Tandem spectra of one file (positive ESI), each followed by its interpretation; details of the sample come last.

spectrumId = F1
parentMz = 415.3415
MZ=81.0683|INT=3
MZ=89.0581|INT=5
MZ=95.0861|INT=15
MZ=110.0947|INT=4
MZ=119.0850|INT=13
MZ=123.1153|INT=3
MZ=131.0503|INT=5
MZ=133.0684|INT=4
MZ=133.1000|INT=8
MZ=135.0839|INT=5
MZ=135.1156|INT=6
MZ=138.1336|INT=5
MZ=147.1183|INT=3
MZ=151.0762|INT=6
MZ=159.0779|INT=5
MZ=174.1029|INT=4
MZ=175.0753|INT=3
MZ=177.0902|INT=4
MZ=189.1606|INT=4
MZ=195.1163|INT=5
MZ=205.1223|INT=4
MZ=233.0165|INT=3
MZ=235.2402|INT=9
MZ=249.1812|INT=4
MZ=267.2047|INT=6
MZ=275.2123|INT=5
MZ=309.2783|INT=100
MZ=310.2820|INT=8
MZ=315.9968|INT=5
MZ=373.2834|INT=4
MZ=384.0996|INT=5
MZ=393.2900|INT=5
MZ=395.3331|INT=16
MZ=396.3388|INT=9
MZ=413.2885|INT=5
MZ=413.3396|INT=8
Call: Likely formula C24H46O5 ([M+H]+, ion C24H47O5+). Elutes at 7.7 min.
Ranked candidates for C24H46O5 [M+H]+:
- 2-[2-(2-hydroxyethoxy)ethoxy]ethyl (Z)-octadec-9-enoate, CCCCCCCCC=CCCCCCCCC(=O)OCCOCCOCCO (0.48)
- 1-(1-hydroxyethoxy)ethyl (Z)-2-ethyloctadec-9-eneperoxoate, CCCCCCCCC=CCCCCCCC(CC)C(=O)OOC(C)OC(C)O (0.11)
- something else (0.41)
Peak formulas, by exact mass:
- 95.0861 = C7H11+
- 119.0850 = C9H11+
- 151.0762 = C9H11O2+
- 177.0902 = C11H13O2+
- 309.2783 = C20H37O2+

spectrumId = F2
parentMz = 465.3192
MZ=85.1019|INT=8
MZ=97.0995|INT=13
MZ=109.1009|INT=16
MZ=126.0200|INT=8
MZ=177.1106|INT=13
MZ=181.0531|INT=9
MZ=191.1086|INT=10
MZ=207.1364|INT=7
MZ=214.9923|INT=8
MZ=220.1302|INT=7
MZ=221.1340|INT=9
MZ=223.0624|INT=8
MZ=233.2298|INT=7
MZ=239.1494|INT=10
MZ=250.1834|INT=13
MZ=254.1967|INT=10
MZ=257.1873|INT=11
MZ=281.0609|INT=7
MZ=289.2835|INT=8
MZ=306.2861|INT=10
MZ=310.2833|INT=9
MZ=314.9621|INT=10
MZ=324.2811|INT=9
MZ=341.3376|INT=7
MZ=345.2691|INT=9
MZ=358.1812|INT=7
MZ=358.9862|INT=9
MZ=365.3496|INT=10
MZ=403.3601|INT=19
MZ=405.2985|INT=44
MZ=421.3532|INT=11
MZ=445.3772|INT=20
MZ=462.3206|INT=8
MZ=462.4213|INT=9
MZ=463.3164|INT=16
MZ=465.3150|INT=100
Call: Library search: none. Formula: undetermined. Precursor loses C2H4O2 to 405.2985. Fragments with one fitting formula: 109.1009 C8H13+, 85.1019 C6H13+. Elutes at 7.7 min.

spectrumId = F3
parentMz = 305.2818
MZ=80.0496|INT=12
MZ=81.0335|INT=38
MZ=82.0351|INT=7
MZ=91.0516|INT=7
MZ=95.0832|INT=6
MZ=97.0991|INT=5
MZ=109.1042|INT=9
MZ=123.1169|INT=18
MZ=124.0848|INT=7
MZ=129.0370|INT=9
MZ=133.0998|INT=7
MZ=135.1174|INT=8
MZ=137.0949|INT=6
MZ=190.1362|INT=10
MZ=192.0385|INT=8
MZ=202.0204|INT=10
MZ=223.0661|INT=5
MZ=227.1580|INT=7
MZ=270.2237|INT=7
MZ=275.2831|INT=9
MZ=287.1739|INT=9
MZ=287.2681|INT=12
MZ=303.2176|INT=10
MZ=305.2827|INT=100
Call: Best ion formula, uncertain: C21H37O+. This scan alone may not settle the call. Elutes at 7.8 min.

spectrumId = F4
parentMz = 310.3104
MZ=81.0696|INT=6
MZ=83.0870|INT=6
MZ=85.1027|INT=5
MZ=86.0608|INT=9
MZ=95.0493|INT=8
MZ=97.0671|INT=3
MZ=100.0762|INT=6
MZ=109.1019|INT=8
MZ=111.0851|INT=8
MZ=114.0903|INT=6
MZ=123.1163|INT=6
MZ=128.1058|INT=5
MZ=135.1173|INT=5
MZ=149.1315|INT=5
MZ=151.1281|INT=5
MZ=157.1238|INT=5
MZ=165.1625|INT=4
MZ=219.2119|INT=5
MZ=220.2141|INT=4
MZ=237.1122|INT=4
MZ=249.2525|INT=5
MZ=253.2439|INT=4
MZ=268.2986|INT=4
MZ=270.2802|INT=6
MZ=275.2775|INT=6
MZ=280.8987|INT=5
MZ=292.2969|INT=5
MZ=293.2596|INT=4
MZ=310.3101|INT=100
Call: The ion is C20H40NO+. Elutes at 7.8 min.

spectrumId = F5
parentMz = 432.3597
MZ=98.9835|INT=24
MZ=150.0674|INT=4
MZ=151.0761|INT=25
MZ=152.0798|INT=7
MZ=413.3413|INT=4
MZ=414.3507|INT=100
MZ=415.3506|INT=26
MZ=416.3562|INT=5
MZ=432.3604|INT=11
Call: Best ion formula, uncertain: C26H46N3O2+. This scan alone may not settle the call. Elutes at 7.8 min.

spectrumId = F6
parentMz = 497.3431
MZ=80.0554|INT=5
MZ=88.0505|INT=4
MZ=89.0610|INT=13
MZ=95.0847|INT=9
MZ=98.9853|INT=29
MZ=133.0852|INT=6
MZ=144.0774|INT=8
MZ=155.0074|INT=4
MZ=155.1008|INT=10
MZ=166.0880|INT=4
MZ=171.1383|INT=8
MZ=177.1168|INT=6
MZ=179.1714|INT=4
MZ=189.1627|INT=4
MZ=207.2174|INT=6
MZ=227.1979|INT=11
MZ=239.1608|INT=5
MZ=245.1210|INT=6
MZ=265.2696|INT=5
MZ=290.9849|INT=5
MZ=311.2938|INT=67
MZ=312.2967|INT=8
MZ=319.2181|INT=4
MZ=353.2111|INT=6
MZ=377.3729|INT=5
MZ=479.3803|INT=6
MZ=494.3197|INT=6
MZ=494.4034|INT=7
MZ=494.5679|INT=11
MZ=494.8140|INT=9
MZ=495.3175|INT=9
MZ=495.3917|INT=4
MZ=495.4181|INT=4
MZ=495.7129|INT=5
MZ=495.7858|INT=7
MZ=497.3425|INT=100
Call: Best ion formula, uncertain: C26H50NaO7+. This ion alone may not settle the call. Elutes at 7.9 min.

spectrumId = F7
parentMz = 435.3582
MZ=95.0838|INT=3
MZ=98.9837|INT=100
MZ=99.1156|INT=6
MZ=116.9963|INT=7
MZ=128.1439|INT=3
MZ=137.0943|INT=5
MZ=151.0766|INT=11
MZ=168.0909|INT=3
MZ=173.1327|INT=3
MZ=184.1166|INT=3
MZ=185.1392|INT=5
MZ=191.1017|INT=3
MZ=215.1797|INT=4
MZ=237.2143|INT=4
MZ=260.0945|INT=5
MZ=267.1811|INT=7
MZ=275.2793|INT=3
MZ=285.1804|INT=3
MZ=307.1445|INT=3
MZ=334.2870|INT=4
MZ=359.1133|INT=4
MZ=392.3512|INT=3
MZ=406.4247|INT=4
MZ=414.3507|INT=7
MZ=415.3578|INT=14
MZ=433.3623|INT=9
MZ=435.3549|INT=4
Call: [M+H]+ of C24H51O4P; a weak lead is Tris(2-ethylhexyl)phosphate, CCCCC(CC)COP(=O)(OCC(CC)CCCC)OCC(CC)CCCC or something close to it. Likely class: Organic phosphoric acids and derivatives. Elutes at 7.9 min.
Ranked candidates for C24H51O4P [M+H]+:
- Tris(2-ethylhexyl)phosphate, CCCCC(CC)COP(=O)(OCC(CC)CCCC)OCC(CC)CCCC (0.34)
- something else (0.66)
Peak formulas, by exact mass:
- 98.9837 = H4O4P+
- 215.1797 = C16H23+
- 435.3549 = C24H52O4P+ (precursor)

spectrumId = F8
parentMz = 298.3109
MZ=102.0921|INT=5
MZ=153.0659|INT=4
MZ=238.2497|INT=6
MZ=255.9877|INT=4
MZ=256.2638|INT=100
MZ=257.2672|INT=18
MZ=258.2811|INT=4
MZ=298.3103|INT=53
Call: Likely formula C19H39NO ([M+H]+, ion C19H40NO+). This scan alone may not settle the call. Elutes at 7.9 min.
Ranked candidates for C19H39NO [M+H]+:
- Hexadecanoic acid propylamide, CCCCCCCCCCCCCCCC(=O)NCCC (0.29)
- Palmitoylisopropylamide, CCCCCCCCCCCCCCCC(=O)NC(C)C (0.04)
- something else (0.67)
Peak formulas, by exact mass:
- 102.0921 = C5H12NO+
- 256.2638 = C16H34NO+
- 298.3103 = C19H40NO+ (precursor)

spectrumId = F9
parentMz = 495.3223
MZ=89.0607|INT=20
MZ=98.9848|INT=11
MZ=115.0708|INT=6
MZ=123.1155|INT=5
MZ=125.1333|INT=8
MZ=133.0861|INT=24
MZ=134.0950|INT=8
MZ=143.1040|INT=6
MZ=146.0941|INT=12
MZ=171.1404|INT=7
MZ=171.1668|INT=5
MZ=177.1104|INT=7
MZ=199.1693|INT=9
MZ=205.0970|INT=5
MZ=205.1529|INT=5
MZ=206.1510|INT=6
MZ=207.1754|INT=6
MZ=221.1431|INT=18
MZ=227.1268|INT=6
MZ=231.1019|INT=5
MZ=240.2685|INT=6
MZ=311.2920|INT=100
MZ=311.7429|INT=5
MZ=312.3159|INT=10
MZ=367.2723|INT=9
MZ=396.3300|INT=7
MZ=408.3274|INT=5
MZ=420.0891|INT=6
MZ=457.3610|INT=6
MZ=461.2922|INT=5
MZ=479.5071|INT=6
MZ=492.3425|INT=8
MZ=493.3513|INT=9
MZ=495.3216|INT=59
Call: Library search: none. Formula: undetermined. Fragments with one fitting formula: 125.1333 C9H17+, 89.0607 C4H9O2+. Commonly read as 89.0607 (polyethylene glycol unit), though other structures fit. Elutes at 7.9 min.

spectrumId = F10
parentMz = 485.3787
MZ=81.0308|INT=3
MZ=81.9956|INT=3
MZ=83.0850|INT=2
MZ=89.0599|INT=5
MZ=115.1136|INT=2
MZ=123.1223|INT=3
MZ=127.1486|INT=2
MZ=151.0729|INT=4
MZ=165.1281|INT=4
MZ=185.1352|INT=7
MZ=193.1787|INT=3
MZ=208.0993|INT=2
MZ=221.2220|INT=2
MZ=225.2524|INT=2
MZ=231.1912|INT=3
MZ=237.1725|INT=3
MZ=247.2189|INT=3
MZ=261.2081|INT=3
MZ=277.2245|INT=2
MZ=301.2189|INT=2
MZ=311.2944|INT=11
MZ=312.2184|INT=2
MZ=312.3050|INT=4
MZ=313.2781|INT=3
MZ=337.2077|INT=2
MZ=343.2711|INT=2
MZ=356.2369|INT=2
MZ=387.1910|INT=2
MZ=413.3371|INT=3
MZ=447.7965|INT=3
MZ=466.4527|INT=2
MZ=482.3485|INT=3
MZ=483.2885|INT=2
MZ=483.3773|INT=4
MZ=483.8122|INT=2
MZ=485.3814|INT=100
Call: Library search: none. Formula: undetermined. Fragments with one fitting formula: 165.1281 C11H17O+, 127.1486 C9H19+, 89.0599 C4H9O2+, 83.0850 C6H11+. Commonly read as 89.0599 (polyethylene glycol unit), though other structures fit. Elutes at 7.9 min.

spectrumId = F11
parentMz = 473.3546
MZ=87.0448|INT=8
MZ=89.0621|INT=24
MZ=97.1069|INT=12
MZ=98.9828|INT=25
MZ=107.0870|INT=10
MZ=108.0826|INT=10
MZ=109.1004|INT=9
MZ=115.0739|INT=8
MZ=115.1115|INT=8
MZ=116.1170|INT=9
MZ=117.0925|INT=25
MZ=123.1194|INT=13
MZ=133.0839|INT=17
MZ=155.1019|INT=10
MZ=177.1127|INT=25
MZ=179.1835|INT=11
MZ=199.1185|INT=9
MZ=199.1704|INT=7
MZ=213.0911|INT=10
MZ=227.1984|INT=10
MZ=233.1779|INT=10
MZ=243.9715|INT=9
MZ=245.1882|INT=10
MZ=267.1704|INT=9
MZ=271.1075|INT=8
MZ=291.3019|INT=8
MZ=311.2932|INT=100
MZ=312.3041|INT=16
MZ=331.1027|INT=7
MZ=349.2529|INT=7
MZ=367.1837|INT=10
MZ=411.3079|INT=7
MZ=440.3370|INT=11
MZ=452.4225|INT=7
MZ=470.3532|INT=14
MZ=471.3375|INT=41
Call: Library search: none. Formula: undetermined. Fragments with one fitting formula: 109.1004 C8H13+, 87.0448 C4H7O2+. Elutes at 7.9 min.

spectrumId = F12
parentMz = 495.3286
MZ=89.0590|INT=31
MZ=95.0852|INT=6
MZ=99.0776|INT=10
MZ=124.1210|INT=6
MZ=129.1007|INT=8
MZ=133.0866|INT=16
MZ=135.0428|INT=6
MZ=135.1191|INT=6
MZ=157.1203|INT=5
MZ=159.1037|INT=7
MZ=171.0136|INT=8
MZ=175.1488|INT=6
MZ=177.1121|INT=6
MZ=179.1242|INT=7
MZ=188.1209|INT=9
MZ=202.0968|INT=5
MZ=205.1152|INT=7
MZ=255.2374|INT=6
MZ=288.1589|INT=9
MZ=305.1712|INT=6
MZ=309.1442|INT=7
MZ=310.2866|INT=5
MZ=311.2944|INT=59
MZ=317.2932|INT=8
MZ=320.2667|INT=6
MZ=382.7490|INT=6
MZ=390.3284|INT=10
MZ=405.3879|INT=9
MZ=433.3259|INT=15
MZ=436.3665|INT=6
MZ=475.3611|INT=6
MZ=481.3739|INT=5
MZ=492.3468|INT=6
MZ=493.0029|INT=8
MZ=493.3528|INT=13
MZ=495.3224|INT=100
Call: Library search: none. Formula: undetermined. Fragments with one fitting formula: 133.0866 C6H13O3+, 95.0852 C7H11+, 89.0590 C4H9O2+. Commonly read as 133.0866 (polyethylene glycol unit), 89.0590 (polyethylene glycol unit), though other structures fit. Elutes at 7.9 min.

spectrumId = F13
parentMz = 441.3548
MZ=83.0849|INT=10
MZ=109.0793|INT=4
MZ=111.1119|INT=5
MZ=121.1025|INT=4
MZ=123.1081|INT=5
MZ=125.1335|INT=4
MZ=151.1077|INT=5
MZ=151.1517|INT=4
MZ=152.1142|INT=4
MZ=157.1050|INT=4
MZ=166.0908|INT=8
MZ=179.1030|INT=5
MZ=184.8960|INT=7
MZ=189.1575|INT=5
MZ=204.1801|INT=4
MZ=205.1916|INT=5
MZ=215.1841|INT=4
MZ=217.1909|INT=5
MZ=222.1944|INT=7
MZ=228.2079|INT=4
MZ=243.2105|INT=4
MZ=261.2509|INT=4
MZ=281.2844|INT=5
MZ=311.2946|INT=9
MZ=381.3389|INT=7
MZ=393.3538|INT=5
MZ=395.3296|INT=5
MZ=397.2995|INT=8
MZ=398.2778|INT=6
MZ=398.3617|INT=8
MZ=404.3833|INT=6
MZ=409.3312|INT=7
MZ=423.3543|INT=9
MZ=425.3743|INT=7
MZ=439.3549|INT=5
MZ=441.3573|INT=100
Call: Best ion formula, uncertain: C26H49O5+. This scan alone may not settle the call. Elutes at 8.0 min.

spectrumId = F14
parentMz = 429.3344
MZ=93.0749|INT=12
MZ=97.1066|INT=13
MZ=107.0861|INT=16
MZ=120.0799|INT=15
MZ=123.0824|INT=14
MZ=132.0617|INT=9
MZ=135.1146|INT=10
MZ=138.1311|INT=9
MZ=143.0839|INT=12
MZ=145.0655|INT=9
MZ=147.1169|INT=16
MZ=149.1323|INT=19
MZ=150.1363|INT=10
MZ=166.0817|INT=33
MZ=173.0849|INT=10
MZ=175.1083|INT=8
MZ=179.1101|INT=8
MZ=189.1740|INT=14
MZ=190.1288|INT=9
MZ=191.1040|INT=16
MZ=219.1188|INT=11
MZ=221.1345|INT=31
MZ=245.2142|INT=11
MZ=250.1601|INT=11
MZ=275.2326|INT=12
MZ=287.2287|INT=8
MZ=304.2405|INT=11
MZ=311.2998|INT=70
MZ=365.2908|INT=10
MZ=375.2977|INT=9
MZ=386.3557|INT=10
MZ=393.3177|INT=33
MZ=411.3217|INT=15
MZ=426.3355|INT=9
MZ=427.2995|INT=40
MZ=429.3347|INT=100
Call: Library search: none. Formula: undetermined. Fragments with one fitting formula: 149.1323 C11H17+, 147.1169 C11H15+, 107.0861 C8H11+. Elutes at 8.0 min.

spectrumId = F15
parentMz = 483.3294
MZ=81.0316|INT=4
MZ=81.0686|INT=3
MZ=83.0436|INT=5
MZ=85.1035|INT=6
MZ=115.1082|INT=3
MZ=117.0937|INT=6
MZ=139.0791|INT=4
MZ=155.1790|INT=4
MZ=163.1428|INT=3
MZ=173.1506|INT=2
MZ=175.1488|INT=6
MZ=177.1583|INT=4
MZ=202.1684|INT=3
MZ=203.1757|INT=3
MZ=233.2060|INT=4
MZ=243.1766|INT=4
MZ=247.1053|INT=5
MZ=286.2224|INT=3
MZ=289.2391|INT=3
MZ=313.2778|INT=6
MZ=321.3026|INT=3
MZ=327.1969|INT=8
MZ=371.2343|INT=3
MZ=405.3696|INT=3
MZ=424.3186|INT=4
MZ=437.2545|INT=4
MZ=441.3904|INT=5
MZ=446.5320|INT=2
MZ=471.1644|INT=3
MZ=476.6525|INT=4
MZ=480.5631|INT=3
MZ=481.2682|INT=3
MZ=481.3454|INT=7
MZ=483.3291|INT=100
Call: Best ion formula, uncertain: C25H48NaO7+. This ion alone may not settle the call. Elutes at 8.0 min.

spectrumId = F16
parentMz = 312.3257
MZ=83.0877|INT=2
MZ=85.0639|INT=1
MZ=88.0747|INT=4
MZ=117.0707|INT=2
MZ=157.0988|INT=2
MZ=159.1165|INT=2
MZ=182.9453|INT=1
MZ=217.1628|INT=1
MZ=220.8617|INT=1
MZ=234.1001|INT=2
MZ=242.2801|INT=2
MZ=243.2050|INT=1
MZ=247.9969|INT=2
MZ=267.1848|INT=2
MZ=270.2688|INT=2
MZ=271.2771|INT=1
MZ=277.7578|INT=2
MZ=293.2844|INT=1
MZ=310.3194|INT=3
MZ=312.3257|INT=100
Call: Best ion formula, uncertain: C20H42NO+. Elutes at 8.0 min.

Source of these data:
Species: Homo sapiens
MS platform: maXis
Study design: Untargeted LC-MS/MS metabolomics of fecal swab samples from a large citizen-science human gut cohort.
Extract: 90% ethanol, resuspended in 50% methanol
Clinical group: unhealthy (not otherwise specified)
Material: feces
Project: AmericanGut3K dataset
